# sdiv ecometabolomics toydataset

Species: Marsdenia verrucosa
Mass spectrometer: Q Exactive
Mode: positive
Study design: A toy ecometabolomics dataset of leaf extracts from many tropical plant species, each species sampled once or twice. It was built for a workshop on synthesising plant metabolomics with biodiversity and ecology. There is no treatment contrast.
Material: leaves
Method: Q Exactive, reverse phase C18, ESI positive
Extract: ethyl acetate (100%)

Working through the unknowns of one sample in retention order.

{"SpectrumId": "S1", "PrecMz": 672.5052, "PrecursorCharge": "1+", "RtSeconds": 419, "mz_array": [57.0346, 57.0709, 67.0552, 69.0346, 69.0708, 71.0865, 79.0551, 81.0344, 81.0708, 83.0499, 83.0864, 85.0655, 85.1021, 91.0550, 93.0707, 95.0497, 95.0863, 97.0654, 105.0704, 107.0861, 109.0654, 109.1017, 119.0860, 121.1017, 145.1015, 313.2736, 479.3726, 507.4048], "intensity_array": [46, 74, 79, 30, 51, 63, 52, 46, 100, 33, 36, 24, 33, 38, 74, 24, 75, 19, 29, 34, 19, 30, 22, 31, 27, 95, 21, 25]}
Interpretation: Ion formula probably C37H70NO9+.
Assigned peaks: 57.0346 C3H5O+; 57.0709 C4H9+; 67.0552 C5H7+; 69.0346 C4H5O+; 69.0708 C5H9+; 71.0865 C5H11+; 79.0551 C6H7+; 81.0344 C5H5O+; 81.0708 C6H9+; 83.0499 C5H7O+; 83.0864 C6H11+; 85.0655 C5H9O+; 85.1021 C6H13+; 91.0550 C7H7+; 93.0707 C7H9+; 95.0497 C6H7O+; 95.0863 C7H11+; 97.0654 C6H9O+; 105.0704 C8H9+; 107.0861 C8H11+; 109.0654 C7H9O+; 109.1017 C8H13+; 119.0860 C9H11+; 145.1015 C11H13+; 313.2736 C19H37O3+; 479.3726 C29H51O5+; 507.4048 C31H55O5+

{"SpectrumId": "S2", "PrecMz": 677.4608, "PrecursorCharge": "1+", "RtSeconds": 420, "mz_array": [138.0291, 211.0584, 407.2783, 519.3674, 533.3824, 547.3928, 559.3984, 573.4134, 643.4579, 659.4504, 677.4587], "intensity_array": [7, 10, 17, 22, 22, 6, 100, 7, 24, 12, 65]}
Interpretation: Precursor loses H2O to 659.4504.

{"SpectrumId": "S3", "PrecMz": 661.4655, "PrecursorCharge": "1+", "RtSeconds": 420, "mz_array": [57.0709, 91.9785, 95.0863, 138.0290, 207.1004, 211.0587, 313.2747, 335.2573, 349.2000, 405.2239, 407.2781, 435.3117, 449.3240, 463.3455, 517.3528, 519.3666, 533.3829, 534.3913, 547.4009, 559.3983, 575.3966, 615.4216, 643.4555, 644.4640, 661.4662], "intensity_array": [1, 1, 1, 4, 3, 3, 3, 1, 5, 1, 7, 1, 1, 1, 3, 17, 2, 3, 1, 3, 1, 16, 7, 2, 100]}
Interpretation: Likely formula C37H66O8 ([M+Na]+, ion C37H66NaO8+). Class: Fatty Acyls.
Possible structures for C37H66O8 [M+Na]+ (probability): 9% CCCCCCCCCCCCCCCC(=O)OCC(O)COC(=O)CC=CCC1C(O)CC(O)C1C=CC(O)CCCCC; 7% Bullatalicin, CCCCCCCCCCC(O)C1CCC(C(O)CCC(O)C2CCC(CCCCCCCC(O)CC3=CC(C)OC3=O)O2)O1; 5% CCCCCCCCCCCCCCCC(=O)OC(CO)COC(=O)CC=CCC1C(O)CC(O)C1C=CC(O)CCCCC; 79% none of these
Assigned peaks: 57.0709 C4H9+; 95.0863 C7H11+; 207.1004 C10H16NaO3+; 211.0587 C8H12NaO5+; 313.2747 C19H37O3+; 335.2573 C19H36NaO3+; 349.2000 C18H30NaO5+; 407.2781 C22H40NaO5+; 449.3240 C25H46NaO5+; 463.3455 C28H47O5+; 517.3528 C29H50NaO6+; 519.3666 C29H52NaO6+; 533.3829 C30H54NaO6+; 559.3983 C32H56NaO6+; 643.4555 C37H64NaO7+ loss of H2O; 644.4640 C37H65NaO7+•; 661.4662 precursor
